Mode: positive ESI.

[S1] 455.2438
m/z=147.0421; h=5.4; ann=C7H8NaO2+ / m/z=165.0552; h=2.7; ann=C9H9O3+ / m/z=187.0356; h=4.0; ann=C9H8NaO3+ / m/z=291.1934; h=49.1; ann=C16H28NaO3+ / m/z=292.1953; h=8.0 / m/z=307.1578; h=2.7 / m/z=325.1690; h=3.9 / m/z=455.2417; h=100.0; ann=C25H36NaO6+ (precursor)
Identity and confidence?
C25H36NaO6+; most likely C25H36O6 as [M+Na]+. No structure assigned. Retention 404 s.

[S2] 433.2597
m/z=95.0858; h=9.0; ann=C7H11+ / m/z=109.1031; h=4.9 / m/z=133.1010; h=5.4; ann=C10H13+ / m/z=135.1161; h=4.4; ann=C10H15+ / m/z=147.0443; h=100.0; ann=C9H7O2+ / m/z=148.0480; h=13.0 / m/z=165.0556; h=31.8; ann=C9H9O3+ / m/z=233.1921; h=4.3 / m/z=251.2021; h=8.2
What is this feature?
C25H37O6+; most likely C25H36O6 as [M+H]+. No structure assigned. Retention 405 s.

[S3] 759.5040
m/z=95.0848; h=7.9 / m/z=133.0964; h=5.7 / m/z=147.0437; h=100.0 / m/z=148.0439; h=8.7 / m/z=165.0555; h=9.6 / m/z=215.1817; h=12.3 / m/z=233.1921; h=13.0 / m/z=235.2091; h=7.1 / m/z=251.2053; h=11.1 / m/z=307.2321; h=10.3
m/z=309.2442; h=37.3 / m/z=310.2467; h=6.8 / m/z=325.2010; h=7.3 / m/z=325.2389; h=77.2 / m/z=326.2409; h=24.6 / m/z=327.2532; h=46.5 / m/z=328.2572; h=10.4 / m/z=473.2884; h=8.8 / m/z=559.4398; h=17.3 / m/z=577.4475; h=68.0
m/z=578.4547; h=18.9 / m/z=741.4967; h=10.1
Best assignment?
Low-mass fragments fit 133.0964 C5H13N2O2+, 95.0848 C7H11+. Formula: undetermined. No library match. Retention 458 s.

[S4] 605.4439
m/z=335.2212; h=100.0; ann=C20H31O4+ / m/z=337.0977; h=30.0 / m/z=603.4235; h=30.0
What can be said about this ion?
Ion formula probably C36H61O7+. Retention 463 s.

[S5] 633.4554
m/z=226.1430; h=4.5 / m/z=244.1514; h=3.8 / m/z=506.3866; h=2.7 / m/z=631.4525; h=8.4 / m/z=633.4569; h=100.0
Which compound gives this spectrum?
Ion formula probably C32H66NaO10+. This ion alone may not settle the call. Retention 508 s.

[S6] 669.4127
m/z=148.9975; h=35.7; ann=C2H7NaO4P+ / m/z=167.0078; h=5.3; ann=C2H9NaO5P+ / m/z=287.0536; h=9.1 / m/z=389.1749; h=8.0 / m/z=521.4224; h=14.3; ann=C32H57O5+ / m/z=522.4217; h=5.3 / m/z=523.4310; h=8.1; ann=C30H60NaO5+ / m/z=543.4025; h=100.0 / m/z=544.4070; h=41.0 / m/z=545.4156; h=6.7; ann=C32H58NaO5+
m/z=575.5028; h=4.6 / m/z=669.4105; h=73.7; ann=C34H63NaO9P+ (precursor)
Identity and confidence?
C34H63NaO9P+; most likely C34H63O9P as [M+Na]+. No structure assigned. This ion alone may not settle the call. Retention 543 s.

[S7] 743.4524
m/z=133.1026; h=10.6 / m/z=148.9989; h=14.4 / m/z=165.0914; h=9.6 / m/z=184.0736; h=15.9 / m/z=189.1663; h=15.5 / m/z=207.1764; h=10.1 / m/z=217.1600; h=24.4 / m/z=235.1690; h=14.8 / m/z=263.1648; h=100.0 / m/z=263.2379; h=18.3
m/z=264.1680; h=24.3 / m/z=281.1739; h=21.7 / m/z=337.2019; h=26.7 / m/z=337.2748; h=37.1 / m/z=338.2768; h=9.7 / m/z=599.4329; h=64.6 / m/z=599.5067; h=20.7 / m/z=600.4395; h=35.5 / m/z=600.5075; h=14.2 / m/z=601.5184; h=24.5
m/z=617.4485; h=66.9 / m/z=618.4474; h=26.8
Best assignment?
Formula: undetermined. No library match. Retention 546 s.

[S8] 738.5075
m/z=120.9657; h=17.5 / m/z=164.0087; h=61.6; ann=C2H8NNaO4P+ / m/z=263.1639; h=5.2; ann=C16H23O3+ / m/z=304.2624; h=7.2 / m/z=306.2812; h=100.0 / m/z=307.2833; h=20.1 / m/z=337.1052; h=66.8 / m/z=337.2748; h=57.0; ann=C21H37O3+ / m/z=338.1065; h=9.8 / m/z=338.2769; h=8.5
m/z=575.5046; h=33.1; ann=C37H67O4+ / m/z=576.5086; h=9.1 / m/z=595.4733; h=6.6 / m/z=597.4867; h=40.5 / m/z=598.4893; h=23.6 / m/z=599.5035; h=19.3 / m/z=601.5233; h=37.9 / m/z=602.5246; h=12.3 / m/z=617.4589; h=6.6 / m/z=695.4595; h=24.8; ann=C37H69NaO8P+ loss of C2H5N
m/z=696.4678; h=10.1 / m/z=738.5043; h=34.1; ann=C39H74NNaO8P+ (precursor)
Annotation?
Ion formula probably C39H74NNaO8P+. Likely class: Glycerophospholipids. Retention 552 s.

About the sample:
Source given for the study: food metagenome
Mass spectrometer: maXis
Run details: extract: ethanol; food type: Pepper_hot_chili_raw; material: pepperonchini; setting: food; method: C18 RP-UHPLC, positive mode, Bruker maXis Impact
Project: GFOP - Food subset - Ion Identity Networking
Tags: GFOP, Food, FoodOmics, untargeted metabolomics
